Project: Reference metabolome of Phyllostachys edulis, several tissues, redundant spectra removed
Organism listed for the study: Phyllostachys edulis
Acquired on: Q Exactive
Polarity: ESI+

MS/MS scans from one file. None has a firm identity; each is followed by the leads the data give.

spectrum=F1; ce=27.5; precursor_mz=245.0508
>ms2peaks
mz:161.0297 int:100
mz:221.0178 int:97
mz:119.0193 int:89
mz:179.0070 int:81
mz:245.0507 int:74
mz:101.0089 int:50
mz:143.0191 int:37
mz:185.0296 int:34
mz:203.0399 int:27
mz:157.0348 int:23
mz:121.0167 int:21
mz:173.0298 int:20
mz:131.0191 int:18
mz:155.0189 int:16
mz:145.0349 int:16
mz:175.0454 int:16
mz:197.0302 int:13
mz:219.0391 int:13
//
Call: Losses from the precursor: C2H2O to 203.0399, C2H4O2 to 185.0296.

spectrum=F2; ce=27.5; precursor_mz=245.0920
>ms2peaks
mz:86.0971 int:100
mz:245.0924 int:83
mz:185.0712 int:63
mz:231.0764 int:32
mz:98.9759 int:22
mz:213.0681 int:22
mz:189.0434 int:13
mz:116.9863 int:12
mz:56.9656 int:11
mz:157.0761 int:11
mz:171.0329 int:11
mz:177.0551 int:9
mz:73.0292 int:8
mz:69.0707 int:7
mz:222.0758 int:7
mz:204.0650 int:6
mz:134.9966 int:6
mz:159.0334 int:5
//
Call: Tentative composition C13H13N2O3+.

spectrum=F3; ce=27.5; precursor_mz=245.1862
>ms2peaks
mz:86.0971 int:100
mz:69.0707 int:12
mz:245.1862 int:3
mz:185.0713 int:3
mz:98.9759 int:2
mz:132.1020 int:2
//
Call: Tentatively H-Leu-Ile-OH, CCC(C)C(NC(=O)C(N)CC(C)C)C(=O)O or a related isomer (C12H24N2O3, [M+H]+). Likely class: Carboxylic acids and derivatives.
Candidates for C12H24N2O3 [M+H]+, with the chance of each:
Isoleucylisoleucine, CCC(C)C(N)C(=O)NC(C(=O)O)C(C)CC, p=0.06
Leucylleucine, CC(C)CC(N)C(=O)NC(CC(C)C)C(=O)O, p=0.05
H-Leu-Ile-OH, CCC(C)C(NC(=O)C(N)CC(C)C)C(=O)O, p=0.05
H-Ile-Leu-OH, CCC(C)C(N)C(=O)NC(CC(C)C)C(=O)O, p=0.04
not listed, p=0.80
Peak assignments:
69.0707 C5H9+
86.0971 C5H12N+
245.1862 C12H25N2O3+ (precursor)

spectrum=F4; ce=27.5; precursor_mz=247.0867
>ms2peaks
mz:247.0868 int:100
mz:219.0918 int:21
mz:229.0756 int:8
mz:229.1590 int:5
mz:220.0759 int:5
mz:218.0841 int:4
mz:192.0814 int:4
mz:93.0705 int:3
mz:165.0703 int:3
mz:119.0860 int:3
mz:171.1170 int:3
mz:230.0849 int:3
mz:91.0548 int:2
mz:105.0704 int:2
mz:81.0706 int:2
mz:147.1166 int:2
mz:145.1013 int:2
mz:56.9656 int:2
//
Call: Ion C16H11N2O+, likely [M+H]+ of C16H10N2O; structure open.
Candidates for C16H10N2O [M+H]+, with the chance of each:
N#CC(=Cc1ccc(O)cc1)c1ccccc1C#N (in silico), p=0.05
2-(2-oxo-1H-indol-3-ylidene)-2-phenylacetonitrile, N#CC(=C1C(=O)Nc2ccccc21)c1ccccc1, p=0.05
Oc1ccc2ncc3c4ccccc4ncc3c2c1 (in silico), p=0.03
not listed, p=0.87
Peak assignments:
165.0703 C13H9+ (C3H2N2O lost)
192.0814 C14H10N+ (C2HNO lost)
218.0841 C15H10N2+•
219.0918 C15H11N2+ (CO lost)
220.0759 C15H10NO+ (HCN lost)
229.0756 C16H9N2+ (H2O lost)
230.0849 C16H10N2+•
247.0868 C16H11N2O+ (precursor)

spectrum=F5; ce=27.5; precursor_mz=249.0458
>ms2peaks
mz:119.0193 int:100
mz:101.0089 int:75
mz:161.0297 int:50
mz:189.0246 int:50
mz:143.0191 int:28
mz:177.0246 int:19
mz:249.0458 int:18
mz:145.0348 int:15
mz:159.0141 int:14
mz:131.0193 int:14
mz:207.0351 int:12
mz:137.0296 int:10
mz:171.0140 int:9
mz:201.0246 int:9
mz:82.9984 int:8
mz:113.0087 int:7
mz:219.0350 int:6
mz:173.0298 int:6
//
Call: Losses from the precursor: C2H2O to 207.0351, C2H4O2 to 189.0246.

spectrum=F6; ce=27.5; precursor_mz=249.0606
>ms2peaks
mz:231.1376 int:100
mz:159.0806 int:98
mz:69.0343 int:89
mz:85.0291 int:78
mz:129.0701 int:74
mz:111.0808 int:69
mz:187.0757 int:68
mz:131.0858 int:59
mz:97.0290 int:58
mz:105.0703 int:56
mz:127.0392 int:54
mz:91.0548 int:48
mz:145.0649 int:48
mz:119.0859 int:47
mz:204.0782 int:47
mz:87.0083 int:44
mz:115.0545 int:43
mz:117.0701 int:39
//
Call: Tentative composition C9H13O8+. The call may need more than this one scan.

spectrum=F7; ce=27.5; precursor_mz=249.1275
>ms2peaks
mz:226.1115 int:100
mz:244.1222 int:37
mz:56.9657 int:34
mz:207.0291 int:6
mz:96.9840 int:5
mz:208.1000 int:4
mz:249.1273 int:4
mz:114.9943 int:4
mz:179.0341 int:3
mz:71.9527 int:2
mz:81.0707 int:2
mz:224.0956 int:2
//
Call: Probably not a sample metabolite as such: calcium adduct ion, CaC12H21N2O+.

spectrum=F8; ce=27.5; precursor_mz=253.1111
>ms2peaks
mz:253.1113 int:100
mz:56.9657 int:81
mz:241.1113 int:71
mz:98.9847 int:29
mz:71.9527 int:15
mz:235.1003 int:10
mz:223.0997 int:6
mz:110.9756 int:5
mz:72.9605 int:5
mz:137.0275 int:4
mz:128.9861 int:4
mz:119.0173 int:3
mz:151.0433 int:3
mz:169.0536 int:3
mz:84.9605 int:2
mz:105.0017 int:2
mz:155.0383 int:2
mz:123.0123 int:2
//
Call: Probably not a sample metabolite as such: calcium adduct ion, CaC12H21O3+.

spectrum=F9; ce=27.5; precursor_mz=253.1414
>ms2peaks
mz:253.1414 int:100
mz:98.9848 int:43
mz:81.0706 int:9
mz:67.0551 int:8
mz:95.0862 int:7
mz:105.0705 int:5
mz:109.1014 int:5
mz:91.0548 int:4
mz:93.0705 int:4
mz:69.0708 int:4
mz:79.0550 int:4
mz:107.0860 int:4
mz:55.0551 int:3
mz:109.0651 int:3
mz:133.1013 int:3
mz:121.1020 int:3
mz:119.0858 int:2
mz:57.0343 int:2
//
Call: Ion C12H22NaO4+, likely [M+Na]+ of C12H22O4; structure open.
Peak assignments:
55.0551 C4H7+
57.0343 C3H5O+
67.0551 C5H7+
69.0708 C5H9+
79.0550 C6H7+
81.0706 C6H9+
91.0548 C7H7+
93.0705 C7H9+
95.0862 C7H11+
105.0705 C8H9+
107.0860 C8H11+
109.0651 C7H9O+
109.1014 C8H13+
119.0858 C9H11+
121.1020 C9H13+
133.1013 C10H13+
253.1414 C12H22NaO4+ (precursor)

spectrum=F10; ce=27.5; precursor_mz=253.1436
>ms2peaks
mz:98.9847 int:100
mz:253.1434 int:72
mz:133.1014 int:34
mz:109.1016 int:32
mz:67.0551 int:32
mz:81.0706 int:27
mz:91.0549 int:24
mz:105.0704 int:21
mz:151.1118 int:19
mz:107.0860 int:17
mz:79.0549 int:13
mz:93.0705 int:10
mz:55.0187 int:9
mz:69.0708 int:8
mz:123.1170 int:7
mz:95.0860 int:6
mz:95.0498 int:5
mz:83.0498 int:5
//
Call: Ion formula C14H21O4+; adduct and structure open.
Peak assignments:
55.0187 C3H3O+
67.0551 C5H7+
69.0708 C5H9+
79.0549 C6H7+
81.0706 C6H9+
83.0498 C5H7O+
91.0549 C7H7+
93.0705 C7H9+
95.0498 C6H7O+
95.0860 C7H11+
105.0704 C8H9+
107.0860 C8H11+
109.1016 C8H13+
123.1170 C9H15+
133.1014 C10H13+
151.1118 C10H15O+
253.1434 C14H21O4+ (precursor)

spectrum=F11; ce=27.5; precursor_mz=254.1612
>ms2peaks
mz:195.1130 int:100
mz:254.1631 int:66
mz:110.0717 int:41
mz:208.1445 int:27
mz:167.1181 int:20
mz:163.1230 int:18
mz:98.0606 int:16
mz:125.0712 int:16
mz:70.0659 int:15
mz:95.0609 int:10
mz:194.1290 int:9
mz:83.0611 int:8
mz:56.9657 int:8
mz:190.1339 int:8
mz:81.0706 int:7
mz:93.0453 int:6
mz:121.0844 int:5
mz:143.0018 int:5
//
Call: Tentative composition C11H20N5O2+. The call may need more than this one scan.
Candidates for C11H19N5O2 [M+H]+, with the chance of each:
Verpacamide A, NC(N)=NCCCC1NC(=O)C2CCCN2C1=O, p=0.40
not listed, p=0.60
Peak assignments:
70.0659 C4H8N+
81.0706 C6H9+
83.0611 C4H7N2+
93.0453 C5H5N2+
95.0609 C5H7N2+
98.0606 C5H8NO+
110.0717 C5H8N3+
125.0712 C6H9N2O+
163.1230 C10H15N2+ (CH5N3O2 lost)
167.1181 C9H15N2O+ (C2H5N3O lost)
194.1290 C10H16N3O+ (CH4N2O lost)
195.1130 C10H15N2O2+ (CH5N3 lost)
254.1631 C11H20N5O2+ (precursor)

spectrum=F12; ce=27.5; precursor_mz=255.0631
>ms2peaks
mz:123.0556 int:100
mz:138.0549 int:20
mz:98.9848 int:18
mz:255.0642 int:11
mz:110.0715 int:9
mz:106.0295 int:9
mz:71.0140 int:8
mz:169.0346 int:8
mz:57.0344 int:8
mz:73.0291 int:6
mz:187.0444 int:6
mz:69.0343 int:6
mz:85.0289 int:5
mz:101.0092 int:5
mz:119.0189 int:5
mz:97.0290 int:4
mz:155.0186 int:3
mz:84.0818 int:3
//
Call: Fragments with one fitting formula: 138.0549 C7H8NO2+, 123.0556 C6H7N2O+, 110.0715 C5H8N3+, 85.0289 C4H5O2+.

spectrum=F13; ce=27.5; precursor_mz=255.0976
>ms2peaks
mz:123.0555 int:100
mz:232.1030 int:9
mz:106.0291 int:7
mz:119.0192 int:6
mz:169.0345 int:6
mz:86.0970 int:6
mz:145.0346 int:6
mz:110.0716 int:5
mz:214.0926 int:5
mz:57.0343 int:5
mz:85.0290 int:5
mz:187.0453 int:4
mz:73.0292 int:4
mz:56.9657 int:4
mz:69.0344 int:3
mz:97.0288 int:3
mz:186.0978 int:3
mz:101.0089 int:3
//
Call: Losses from the precursor: C5H8O4 to 123.0555. Fragments with one fitting formula: 123.0555 C6H7N2O+, 110.0716 C5H8N3+, 86.0970 C5H12N+. Ranked ion formulas (unconfirmed): C11H15N2O5+, score 0.24. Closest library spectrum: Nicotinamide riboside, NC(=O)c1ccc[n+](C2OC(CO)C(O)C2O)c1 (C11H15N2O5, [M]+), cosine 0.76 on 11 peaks; too weak to name it.

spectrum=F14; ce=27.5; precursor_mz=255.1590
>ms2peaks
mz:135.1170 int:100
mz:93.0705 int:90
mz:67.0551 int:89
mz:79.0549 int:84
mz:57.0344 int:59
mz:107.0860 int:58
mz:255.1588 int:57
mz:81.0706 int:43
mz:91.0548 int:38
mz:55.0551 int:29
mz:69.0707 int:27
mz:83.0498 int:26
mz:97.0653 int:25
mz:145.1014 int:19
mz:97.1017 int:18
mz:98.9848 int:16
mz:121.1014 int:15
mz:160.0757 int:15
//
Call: Ion C14H23O4+, likely [M+H]+ of C14H22O4; structure open.
Peak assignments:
55.0551 C4H7+
57.0344 C3H5O+
67.0551 C5H7+
69.0707 C5H9+
79.0549 C6H7+
81.0706 C6H9+
83.0498 C5H7O+
91.0548 C7H7+
93.0705 C7H9+
97.0653 C6H9O+
97.1017 C7H13+
107.0860 C8H11+
121.1014 C9H13+
135.1170 C10H15+
145.1014 C11H13+
255.1588 C14H23O4+ (precursor)

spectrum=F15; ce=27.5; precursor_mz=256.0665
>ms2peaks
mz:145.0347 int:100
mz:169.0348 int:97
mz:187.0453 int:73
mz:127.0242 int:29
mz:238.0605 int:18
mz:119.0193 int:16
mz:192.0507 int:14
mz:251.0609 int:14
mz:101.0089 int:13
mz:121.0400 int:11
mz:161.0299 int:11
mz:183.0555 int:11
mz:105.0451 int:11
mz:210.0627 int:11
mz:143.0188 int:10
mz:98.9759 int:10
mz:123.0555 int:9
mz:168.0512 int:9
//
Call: Losses from the precursor: CH2O2 + H2O to 192.0507, C5H7NO3 to 127.0242.

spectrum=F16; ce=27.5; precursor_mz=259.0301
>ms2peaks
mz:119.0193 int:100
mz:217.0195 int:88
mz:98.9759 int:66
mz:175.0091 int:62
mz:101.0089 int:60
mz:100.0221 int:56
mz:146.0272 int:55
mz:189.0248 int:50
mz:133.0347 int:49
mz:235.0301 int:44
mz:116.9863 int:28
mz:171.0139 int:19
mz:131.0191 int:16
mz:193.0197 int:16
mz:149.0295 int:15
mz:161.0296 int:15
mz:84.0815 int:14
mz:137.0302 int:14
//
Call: Losses from the precursor: C2H2O to 217.0195.

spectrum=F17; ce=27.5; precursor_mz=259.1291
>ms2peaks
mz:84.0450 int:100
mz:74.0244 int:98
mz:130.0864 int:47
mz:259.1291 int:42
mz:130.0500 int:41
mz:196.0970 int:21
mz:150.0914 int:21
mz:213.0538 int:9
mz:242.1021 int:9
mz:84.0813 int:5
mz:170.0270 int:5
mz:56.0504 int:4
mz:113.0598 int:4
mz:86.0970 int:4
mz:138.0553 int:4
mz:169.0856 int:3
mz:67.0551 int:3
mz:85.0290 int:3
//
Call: Ion C11H19N2O5+, likely [M+H]+ of C11H18N2O5; structure open. Likely class: Carboxylic acids and derivatives.
Candidates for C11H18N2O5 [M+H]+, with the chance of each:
C=C(C)CC(NC(=O)CCC(N)C(=O)O)C(=O)O (in silico), p=0.12
not listed, p=0.88
Peak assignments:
56.0504 C3H6N+
74.0244 C2H4NO2+
84.0450 C4H6NO+
84.0813 C5H10N+
113.0598 C6H9O2+
130.0500 C5H8NO3+
130.0864 C6H12NO2+
150.0914 C9H12NO+
196.0970 C10H14NO3+ (CH5NO2 lost)
242.1021 C11H16NO5+ (NH3 lost)
259.1291 C11H19N2O5+ (precursor)

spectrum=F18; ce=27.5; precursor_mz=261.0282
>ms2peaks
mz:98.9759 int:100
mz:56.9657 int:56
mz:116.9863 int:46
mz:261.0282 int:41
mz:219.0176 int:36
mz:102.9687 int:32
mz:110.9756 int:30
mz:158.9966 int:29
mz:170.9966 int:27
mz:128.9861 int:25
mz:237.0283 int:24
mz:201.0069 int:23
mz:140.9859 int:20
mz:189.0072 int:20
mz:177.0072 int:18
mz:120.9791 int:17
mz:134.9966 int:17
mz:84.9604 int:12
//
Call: Probably not a sample metabolite as such: calcium adduct ion, CaC8H13O7+.

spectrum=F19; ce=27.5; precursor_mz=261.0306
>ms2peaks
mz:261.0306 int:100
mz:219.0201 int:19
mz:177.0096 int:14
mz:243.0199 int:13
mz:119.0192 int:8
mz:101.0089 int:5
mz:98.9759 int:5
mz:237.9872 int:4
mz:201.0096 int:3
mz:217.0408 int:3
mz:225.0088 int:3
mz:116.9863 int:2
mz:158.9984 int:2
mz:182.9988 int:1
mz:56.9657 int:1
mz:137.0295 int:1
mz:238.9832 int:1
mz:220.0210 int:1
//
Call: Losses from the precursor: H2O to 243.0199, C2H2O to 219.0201, CO2 to 217.0408, C2H4O2 to 201.0096. Ranked ion formulas (unconfirmed): C10H10N2NaO3S+, score 0.11; C5H14N2O6PS+, score 0.09.

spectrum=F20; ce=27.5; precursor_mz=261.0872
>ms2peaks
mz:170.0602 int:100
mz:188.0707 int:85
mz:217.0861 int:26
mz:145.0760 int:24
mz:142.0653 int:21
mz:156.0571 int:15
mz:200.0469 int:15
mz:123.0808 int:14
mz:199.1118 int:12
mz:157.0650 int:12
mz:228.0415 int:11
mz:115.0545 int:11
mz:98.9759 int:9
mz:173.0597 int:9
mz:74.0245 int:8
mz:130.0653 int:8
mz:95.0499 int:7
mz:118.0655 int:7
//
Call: Likely O=C(O)C1Cc2c([nH]c3ccccc23)C(C(=O)O)N1 (C13H12N2O4, [M+H]+).
Candidates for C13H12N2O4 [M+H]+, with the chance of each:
O=C(O)C1Cc2c([nH]c3ccccc23)C(C(=O)O)N1, p=0.71
not listed, p=0.29
Peak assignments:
74.0245 C2H4NO2+
95.0499 C6H7O+
115.0545 C9H7+
118.0655 C8H8N+
130.0653 C9H8N+ indolylmethyl (quinolinium)
142.0653 C10H8N+
145.0760 C9H9N2+
156.0571 C11H8O+•
157.0650 C11H9O+
170.0602 C11H8NO+ (C2H5NO3 lost)
173.0597 C11H9O2+ (C2H4N2O2 lost)
188.0707 C11H10NO2+ (C2H3NO2 lost)
200.0469 C12H8O3+•
228.0415 C13H8O4+•

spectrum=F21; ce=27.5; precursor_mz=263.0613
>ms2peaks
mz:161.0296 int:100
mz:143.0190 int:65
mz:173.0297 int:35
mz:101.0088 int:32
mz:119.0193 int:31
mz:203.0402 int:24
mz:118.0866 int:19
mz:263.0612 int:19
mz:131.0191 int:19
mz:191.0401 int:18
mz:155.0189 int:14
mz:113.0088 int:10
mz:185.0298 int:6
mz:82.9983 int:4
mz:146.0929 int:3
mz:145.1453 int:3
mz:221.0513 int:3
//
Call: Losses from the precursor: C2H4O2 to 203.0402, C5H8O4 to 131.0191, C6H10O5 to 101.0088.

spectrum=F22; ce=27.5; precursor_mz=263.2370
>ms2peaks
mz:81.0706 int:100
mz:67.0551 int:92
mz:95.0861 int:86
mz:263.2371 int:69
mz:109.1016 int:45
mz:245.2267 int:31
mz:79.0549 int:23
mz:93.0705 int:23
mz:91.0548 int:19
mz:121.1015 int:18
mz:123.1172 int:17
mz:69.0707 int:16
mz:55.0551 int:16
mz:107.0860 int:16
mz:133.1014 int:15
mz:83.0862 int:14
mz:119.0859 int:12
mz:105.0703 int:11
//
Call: Ion formula C18H31O+; adduct and structure open. Likely class: Fatty Acyls.
Peak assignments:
55.0551 C4H7+
67.0551 C5H7+
69.0707 C5H9+
79.0549 C6H7+
81.0706 C6H9+
83.0862 C6H11+
91.0548 C7H7+
93.0705 C7H9+
95.0861 C7H11+
105.0703 C8H9+
107.0860 C8H11+
109.1016 C8H13+
119.0859 C9H11+
121.1015 C9H13+
123.1172 C9H15+
133.1014 C10H13+
245.2267 C18H29+ (H2O lost)
263.2371 C18H31O+ (precursor)

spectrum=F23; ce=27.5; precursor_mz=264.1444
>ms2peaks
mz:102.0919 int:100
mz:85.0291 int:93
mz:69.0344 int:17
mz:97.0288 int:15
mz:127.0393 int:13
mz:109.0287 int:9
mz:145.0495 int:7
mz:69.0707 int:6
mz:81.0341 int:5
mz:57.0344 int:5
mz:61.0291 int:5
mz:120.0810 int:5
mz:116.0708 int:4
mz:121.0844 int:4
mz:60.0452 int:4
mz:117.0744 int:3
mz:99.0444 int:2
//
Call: Ion C11H22NO6+, likely [M+H]+ of C11H21NO6; structure open.
Candidates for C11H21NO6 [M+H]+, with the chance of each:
CC(C)CC=NOC1OC(CO)C(O)C(O)C1O (in silico), p=0.15
CC(C)CC(=O)NC1OC(CO)C(O)C(O)C1O, p=0.03
not listed, p=0.82
Peak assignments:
57.0344 C3H5O+
61.0291 C2H5O2+
69.0344 C4H5O+
69.0707 C5H9+
81.0341 C5H5O+
85.0291 C4H5O2+
97.0288 C5H5O2+
102.0919 C5H12NO+
109.0287 C6H5O2+
116.0708 C5H10NO2+
120.0810 C8H10N+
127.0393 C6H7O3+
145.0495 C6H9O4+

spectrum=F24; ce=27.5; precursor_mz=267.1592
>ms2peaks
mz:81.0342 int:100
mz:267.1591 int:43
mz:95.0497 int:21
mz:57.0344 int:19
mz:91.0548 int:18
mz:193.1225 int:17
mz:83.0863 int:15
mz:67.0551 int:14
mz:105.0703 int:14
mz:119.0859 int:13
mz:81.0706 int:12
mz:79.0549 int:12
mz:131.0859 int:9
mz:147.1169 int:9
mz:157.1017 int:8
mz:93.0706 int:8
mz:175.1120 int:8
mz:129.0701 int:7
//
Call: Ion C15H23O4+, likely [M+H]+ of C15H22O4; structure open.
Candidates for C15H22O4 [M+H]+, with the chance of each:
O=C(CCCCCCCc1ccco1)OCC1CO1 (in silico), p=0.14
not listed, p=0.86
Peak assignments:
57.0344 C3H5O+
67.0551 C5H7+
79.0549 C6H7+
81.0342 C5H5O+
81.0706 C6H9+
83.0863 C6H11+
91.0548 C7H7+
93.0706 C7H9+
95.0497 C6H7O+
105.0703 C8H9+
119.0859 C9H11+
129.0701 C10H9+
131.0859 C10H11+
147.1169 C11H15+
157.1017 C12H13+
175.1120 C12H15O+ (C3H8O3 lost)
193.1225 C12H17O2+ (C3H6O2 lost)
267.1591 C15H23O4+ (precursor)

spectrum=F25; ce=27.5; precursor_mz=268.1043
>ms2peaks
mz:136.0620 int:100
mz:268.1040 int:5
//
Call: Likely Adenosine, Nc1ncnc2c1ncn2C1OC(CO)C(O)C1O (C10H13N5O4, [M+H]+).
Candidates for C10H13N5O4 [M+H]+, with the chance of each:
Adenosine, Nc1ncnc2c1ncn2C1OC(CO)C(O)C1O, p=0.84
not listed, p=0.16
Peak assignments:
136.0620 C5H6N5+ protonated adenine
268.1040 C10H14N5O4+ (precursor)
